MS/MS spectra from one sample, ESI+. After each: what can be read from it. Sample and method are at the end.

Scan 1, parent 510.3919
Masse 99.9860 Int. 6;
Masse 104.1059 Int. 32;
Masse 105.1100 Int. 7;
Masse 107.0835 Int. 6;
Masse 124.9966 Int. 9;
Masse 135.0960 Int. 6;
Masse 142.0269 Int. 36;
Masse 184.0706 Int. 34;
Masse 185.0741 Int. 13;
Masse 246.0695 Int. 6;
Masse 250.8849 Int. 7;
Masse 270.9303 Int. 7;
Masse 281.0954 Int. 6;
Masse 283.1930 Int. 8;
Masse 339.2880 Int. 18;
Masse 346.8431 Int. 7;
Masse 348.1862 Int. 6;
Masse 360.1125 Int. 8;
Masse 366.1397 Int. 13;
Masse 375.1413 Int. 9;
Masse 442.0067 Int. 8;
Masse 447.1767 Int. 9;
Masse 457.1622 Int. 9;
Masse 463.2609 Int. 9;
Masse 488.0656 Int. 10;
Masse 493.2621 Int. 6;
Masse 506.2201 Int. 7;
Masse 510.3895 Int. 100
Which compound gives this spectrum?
Ion C26H57NO6P+, likely [M+H]+ of C26H56NO6P; structure open. Observed at 4.9 min.

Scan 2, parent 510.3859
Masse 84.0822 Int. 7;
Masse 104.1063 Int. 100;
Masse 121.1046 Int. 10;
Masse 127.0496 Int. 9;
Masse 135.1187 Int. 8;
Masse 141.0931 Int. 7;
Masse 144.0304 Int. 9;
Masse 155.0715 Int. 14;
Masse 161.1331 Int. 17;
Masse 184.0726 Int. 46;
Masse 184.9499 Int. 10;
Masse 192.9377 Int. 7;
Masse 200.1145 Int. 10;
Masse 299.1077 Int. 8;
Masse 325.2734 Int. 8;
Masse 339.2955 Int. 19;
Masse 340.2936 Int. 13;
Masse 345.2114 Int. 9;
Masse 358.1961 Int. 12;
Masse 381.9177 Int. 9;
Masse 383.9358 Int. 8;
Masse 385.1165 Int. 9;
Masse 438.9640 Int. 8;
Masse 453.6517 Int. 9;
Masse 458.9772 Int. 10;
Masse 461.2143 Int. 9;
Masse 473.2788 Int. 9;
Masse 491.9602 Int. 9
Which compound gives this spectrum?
Fragments with one fitting formula: 161.1331 C12H17+, 104.1063 C5H14NO+. Observed at 4.8 min.

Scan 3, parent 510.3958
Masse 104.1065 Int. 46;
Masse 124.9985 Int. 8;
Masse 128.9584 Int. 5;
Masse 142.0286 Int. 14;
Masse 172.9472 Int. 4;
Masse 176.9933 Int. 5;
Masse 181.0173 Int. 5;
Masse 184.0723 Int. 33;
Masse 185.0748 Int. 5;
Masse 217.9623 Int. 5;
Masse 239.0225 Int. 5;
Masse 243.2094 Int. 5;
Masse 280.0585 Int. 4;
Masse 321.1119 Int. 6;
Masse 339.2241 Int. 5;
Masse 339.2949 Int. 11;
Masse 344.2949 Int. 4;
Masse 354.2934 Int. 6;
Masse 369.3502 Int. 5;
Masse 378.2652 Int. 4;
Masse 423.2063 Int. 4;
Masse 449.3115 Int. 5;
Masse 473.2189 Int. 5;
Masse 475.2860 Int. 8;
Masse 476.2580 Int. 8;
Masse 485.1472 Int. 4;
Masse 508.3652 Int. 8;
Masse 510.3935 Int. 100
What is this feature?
Ion formula probably C26H57NO6P+. Observed at 5.0 min.

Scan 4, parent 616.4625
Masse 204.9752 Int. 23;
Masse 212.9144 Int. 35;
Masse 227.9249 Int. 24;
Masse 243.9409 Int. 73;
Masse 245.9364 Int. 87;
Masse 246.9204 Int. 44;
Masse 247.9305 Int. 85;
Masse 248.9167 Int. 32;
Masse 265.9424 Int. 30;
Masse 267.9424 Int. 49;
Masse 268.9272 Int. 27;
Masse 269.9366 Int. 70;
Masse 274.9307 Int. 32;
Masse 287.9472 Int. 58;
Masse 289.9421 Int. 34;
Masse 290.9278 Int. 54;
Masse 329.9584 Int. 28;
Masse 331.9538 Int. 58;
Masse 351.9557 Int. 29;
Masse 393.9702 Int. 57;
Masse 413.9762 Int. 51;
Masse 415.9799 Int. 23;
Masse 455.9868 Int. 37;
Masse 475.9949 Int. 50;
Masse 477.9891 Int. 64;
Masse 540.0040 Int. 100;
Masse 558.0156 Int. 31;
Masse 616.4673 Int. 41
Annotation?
Ion formula probably C30H66NO11+. A better scan would help confirm this. Some main peaks are unassigned, so the spectrum may be mixed. Observed at 4.9 min.

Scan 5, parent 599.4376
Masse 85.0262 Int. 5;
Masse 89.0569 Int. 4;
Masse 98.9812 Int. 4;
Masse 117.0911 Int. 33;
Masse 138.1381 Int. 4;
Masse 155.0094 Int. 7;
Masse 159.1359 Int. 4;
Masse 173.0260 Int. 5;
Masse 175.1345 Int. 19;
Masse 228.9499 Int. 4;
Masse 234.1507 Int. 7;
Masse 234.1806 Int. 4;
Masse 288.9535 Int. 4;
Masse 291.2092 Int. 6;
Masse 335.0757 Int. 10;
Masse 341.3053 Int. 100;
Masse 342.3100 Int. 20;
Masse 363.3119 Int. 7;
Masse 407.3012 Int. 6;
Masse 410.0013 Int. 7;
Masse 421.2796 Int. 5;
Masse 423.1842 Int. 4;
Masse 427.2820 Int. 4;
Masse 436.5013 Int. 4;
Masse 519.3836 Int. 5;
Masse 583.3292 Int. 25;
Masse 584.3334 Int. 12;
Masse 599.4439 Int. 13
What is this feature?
Composition C30H63O11+; not identified further. A better scan would help confirm this. Some main peaks are unassigned, so the spectrum may be mixed. Observed at 4.9 min.

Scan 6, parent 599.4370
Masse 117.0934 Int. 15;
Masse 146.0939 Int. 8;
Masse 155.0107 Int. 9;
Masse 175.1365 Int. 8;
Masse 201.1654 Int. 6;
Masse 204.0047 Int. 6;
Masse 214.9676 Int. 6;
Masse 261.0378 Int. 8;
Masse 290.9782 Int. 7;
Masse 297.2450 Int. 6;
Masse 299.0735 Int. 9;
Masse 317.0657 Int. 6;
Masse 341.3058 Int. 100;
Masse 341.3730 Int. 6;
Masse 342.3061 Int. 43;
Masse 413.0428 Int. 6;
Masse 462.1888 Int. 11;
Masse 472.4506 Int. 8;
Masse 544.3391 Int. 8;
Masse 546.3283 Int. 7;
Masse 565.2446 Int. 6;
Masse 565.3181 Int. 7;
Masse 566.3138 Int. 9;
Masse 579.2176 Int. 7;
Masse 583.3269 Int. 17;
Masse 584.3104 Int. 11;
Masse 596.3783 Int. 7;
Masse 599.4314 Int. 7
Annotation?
Composition C30H63O11+; not identified further. A better scan would help confirm this. Some main peaks are unassigned, so the spectrum may be mixed. Observed at 4.8 min.

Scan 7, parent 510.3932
Masse 81.0711 Int. 6 <C6H9+>;
Masse 85.0999 Int. 5 <C6H13+>;
Masse 86.0977 Int. 4 <C5H12N+>;
Masse 87.0542 Int. 4;
Masse 95.0847 Int. 5 <C7H11+>;
Masse 98.9833 Int. 6 <H4O4P+>;
Masse 104.0872 Int. 6;
Masse 104.1067 Int. 39 <C5H14NO+>;
Masse 124.9999 Int. 27 <C2H6O4P+>;
Masse 135.1144 Int. 6;
Masse 177.1697 Int. 5;
Masse 184.0739 Int. 32 <C5H15NO4P+>;
Masse 202.1204 Int. 6;
Masse 217.1958 Int. 5 <C16H25+>;
Masse 225.0875 Int. 5 <C8H18O5P+>;
Masse 296.9299 Int. 5;
Masse 339.2929 Int. 14;
Masse 341.2977 Int. 6;
Masse 367.2649 Int. 6;
Masse 369.3523 Int. 7;
Masse 435.0715 Int. 5;
Masse 455.0155 Int. 6;
Masse 466.7050 Int. 6;
Masse 476.0119 Int. 6;
Masse 493.3784 Int. 6;
Masse 508.2718 Int. 5;
Masse 508.3707 Int. 11;
Masse 510.3916 Int. 100 <precursor>
What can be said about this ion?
A weak lead: LPC O-18:0, C26H56NO6P, [M+H]+. (p = 0.58). Observed at 5.0 min.

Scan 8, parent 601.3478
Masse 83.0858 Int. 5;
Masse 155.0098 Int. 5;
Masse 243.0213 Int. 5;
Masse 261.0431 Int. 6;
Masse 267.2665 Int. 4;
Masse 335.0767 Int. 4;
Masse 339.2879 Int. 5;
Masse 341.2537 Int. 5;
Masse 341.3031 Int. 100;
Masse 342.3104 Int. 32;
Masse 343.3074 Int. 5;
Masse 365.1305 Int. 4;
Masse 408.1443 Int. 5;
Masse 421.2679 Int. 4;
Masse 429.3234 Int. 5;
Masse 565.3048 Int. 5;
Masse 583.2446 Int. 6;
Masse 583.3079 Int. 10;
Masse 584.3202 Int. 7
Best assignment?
Fragments with one fitting formula: 83.0858 C6H11+. Candidate ion formulas, none certain: C33H49N2O8+ 0.18; C28H49N4O10+ 0.09. Observed at 5.0 min.

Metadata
Acquired on: impact
Study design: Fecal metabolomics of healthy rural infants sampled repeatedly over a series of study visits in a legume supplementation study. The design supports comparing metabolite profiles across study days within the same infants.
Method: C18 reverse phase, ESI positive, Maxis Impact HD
Run type: blank
Dataset: Malawi Legume Study
